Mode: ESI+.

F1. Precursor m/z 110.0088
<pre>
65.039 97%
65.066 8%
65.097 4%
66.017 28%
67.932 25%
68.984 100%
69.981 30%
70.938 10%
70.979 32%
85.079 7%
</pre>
Likely inorganic or metal-containing ion. A better scan would help confirm this. (p = 0.75). Eluted at 6.3 min.

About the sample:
Organism or sample type: Homo sapiens
Mass spectrometer: 6540 Q-TOF LC/MS
Run details: time: 16 h; material: MAIT cells (CD161+ TCR Va7.2+), intracellular extract; treatment: unstimulated control
Data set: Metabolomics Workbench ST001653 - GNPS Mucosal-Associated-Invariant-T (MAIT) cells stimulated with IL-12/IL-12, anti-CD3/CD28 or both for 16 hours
